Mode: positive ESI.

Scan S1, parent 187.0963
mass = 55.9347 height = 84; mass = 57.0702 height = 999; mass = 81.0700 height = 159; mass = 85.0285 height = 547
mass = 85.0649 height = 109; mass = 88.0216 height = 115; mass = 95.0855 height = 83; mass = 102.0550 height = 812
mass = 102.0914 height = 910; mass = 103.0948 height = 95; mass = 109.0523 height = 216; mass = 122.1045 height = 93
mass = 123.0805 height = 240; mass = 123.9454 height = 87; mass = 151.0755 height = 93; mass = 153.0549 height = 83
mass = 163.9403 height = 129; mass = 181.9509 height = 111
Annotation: C9H15O4+; most likely C9H14O4 as [M+H]+. No structure assigned. Much of the strong signal is not assigned to this ion. RT = 1.5 min

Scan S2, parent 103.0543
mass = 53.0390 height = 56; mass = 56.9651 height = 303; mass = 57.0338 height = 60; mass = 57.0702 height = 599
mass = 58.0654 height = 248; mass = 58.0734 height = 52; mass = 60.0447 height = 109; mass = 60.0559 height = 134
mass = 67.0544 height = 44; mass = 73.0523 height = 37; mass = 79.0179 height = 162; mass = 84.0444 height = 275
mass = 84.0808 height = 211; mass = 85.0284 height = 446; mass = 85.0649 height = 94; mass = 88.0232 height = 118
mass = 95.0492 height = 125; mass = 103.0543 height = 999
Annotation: No annotation. RT = 1.5 min

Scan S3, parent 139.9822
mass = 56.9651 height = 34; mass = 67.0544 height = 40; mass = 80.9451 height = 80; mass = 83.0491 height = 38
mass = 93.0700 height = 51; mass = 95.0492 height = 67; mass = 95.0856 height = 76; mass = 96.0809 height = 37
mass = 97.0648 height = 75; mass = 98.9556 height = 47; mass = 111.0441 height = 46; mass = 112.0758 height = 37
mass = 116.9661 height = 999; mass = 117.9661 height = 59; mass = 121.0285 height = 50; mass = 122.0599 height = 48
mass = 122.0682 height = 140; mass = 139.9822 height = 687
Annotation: Not annotated. RT = 1.5 min

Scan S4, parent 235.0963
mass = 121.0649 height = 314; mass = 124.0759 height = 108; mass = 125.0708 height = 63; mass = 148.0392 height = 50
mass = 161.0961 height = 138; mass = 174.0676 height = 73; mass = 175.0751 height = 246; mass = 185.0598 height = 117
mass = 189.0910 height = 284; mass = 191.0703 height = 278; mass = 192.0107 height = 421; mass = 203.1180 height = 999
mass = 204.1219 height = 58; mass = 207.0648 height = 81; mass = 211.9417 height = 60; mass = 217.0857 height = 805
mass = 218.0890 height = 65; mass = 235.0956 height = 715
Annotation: C13H15O4+; most likely C13H14O4 as [M+H]+. No structure assigned. RT = 1.5 min.
Fragment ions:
- 121.0649 C8H9O+
- 161.0961 C11H13O+ (loss of C2H2O3)
- 175.0751 C11H11O2+ (loss of C2H4O2)
- 185.0598 C12H9O2+ (loss of CH6O2)
- 189.0910 C12H13O2+ (loss of CH2O2)
- 191.0703 C11H11O3+ (loss of C2H4O)
- 207.0648 C11H11O4+ (loss of C2H4)
- 217.0857 C13H13O3+ (loss of H2O)
- 235.0956 C13H15O4+ (precursor)

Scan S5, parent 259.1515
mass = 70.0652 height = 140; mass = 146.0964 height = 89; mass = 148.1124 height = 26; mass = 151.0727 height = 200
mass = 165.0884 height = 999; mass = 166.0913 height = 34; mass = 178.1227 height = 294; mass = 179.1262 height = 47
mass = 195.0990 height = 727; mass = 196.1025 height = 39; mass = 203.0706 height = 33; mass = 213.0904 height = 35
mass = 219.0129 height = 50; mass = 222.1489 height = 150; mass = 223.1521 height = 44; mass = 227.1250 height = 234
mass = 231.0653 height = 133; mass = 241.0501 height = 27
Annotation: C9H19N6O3+; most likely C9H18N6O3 as [M+H]+. No structure assigned. A better scan would help confirm this. RT = 1.5 min.
Candidates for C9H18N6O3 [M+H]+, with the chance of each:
- COCNc1nc(NCOC)nc(NCOC)n1 0.27
- COCNc1nc(N)nc(N(COC)COC)n1 0.07
- 4-N,5-N,6-N-tris(methoxymethyl)triazine-4,5,6-triamine, COCNc1nnnc(NCOC)c1NCOC 0.05
- something else 0.61
Fragment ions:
- 70.0652 C4H8N+
- 165.0884 C6H9N6+ (loss of C3H10O3)
- 195.0990 C7H11N6O+ (loss of C2H8O2)
- 227.1250 C8H15N6O2+ (loss of CH4O)

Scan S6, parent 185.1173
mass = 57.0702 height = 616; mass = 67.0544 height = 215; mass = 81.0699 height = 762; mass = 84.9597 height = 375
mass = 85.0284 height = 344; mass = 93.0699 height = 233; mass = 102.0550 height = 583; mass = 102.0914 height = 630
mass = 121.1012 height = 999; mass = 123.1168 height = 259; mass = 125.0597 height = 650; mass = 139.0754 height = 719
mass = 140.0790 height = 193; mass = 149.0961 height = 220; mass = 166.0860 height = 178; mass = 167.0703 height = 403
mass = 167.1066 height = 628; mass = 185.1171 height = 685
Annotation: C10H17O3+; most likely C10H16O3 as [M+H]+. No structure assigned. RT = 1.4 min.
Fragment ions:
- 57.0702 C4H9+
- 67.0544 C5H7+
- 81.0699 C6H9+
- 85.0284 C4H5O2+
- 93.0699 C7H9+ (loss of C3H8O3)
- 121.1012 C9H13+ (loss of CH2O2 + H2O)
- 123.1168 C9H15+ (loss of CH2O3)
- 125.0597 C7H9O2+ (loss of C3H8O)
- 139.0754 C8H11O2+ (loss of C2H6O)
- 149.0961 C10H13O+ (loss of 2 H2O)
- 167.1066 C10H15O2+ (loss of H2O)
- 185.1171 C10H17O3+ (precursor)

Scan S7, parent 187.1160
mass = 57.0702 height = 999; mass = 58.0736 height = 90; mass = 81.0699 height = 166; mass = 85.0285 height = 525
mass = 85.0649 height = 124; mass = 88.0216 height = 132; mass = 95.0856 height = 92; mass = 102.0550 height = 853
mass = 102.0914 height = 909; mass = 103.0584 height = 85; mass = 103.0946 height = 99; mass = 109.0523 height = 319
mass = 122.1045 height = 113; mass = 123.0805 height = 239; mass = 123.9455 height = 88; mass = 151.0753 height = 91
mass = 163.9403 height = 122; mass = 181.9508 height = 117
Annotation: Composition C9H16NO3+; not identified further. The selected precursor is its M+1 isotope peak. RT = 1.6 min

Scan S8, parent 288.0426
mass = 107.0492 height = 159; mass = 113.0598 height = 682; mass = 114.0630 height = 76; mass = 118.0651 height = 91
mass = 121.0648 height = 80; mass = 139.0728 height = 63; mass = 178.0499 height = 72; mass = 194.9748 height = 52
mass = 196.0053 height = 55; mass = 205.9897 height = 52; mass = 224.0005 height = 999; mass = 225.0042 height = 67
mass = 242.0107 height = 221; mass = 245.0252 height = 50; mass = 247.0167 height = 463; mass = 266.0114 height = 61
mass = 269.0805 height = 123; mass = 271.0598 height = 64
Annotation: By mass alone: 118.0651 C8H8N+, 107.0492 C7H7O+. RT = 1.4 min

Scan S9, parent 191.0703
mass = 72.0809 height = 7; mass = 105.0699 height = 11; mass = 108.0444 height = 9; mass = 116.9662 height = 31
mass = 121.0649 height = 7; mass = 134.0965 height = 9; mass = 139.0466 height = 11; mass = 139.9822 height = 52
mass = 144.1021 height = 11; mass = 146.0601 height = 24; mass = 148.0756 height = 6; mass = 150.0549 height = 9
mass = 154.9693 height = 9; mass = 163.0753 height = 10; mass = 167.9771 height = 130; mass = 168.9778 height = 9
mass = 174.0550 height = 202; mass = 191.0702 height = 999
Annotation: Best ion formula, uncertain: C11H11O3+. A better scan would help confirm this. RT = 1.4 min

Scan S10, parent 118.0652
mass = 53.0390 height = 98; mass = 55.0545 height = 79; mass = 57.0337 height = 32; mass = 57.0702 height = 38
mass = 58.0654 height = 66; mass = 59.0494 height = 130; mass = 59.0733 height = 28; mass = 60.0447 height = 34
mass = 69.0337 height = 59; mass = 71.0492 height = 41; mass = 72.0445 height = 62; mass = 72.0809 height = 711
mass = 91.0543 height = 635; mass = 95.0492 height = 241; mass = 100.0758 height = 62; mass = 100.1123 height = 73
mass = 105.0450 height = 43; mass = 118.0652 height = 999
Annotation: Best ion formula, uncertain: C8H8N+. RT = 1.5 min

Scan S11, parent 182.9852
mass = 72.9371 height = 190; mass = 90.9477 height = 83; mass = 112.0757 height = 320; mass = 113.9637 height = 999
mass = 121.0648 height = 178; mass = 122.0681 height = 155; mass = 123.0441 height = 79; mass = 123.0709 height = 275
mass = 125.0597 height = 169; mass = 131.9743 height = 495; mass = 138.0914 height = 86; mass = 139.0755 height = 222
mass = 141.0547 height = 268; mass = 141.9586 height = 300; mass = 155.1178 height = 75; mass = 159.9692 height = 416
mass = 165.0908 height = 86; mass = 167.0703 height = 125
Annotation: Reads as iron adduct ion (FeC5H7N2O2+). A better scan would help confirm this. RT = 1.5 min

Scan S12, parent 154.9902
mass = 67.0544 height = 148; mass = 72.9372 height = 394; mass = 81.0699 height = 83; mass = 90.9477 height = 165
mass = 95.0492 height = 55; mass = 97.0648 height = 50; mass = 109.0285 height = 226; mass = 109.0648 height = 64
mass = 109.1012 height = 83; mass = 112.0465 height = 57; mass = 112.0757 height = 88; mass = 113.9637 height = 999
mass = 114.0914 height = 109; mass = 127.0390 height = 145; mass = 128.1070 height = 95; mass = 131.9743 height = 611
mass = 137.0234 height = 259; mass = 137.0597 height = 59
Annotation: Reads as iron adduct ion (FeC4H7N2O+). RT = 1.5 min

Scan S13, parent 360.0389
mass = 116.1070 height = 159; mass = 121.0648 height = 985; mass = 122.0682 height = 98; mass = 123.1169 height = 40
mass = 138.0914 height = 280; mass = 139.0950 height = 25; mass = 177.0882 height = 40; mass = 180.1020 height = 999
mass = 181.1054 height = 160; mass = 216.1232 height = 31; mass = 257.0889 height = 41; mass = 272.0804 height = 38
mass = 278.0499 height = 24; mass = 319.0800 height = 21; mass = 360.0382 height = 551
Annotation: By mass alone: 138.0914 C8H12NO+, 121.0648 C8H9O+, 116.1070 C6H14NO+. RT = 1.4 min

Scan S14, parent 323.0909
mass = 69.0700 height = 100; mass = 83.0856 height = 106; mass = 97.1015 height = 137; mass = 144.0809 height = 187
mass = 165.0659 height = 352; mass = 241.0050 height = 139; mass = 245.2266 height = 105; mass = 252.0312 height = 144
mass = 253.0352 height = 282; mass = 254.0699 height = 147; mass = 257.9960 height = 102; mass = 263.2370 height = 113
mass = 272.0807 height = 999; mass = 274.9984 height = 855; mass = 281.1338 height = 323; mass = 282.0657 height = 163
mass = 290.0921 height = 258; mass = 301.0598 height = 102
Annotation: By mass alone: 144.0809 C10H10N+, 97.1015 C7H13+, 83.0856 C6H11+, 69.0700 C5H9+. RT = 1.4 min

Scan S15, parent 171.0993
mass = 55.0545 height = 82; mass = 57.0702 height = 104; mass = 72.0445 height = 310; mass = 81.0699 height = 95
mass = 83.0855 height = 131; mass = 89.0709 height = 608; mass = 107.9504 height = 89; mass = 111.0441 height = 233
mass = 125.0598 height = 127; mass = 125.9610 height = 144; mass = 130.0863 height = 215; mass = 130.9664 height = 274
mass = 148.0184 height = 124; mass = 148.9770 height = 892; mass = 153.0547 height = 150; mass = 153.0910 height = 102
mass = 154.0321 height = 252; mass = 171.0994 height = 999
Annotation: By mass alone: 130.0863 C6H12NO2+, 125.0598 C7H9O2+, 111.0441 C6H7O2+, 57.0702 C4H9+. RT = 1.4 min

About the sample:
Organism or sample type: Alternaria
MS platform: Q Exactive
Extract: ethyl acetate
Material: fungal culture extract
Time: 3 weeks
Method: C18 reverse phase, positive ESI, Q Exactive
Project: Chemical and Genetic Fungal Diversity
Tags: LCMS, ALTERNARIA
MassIVE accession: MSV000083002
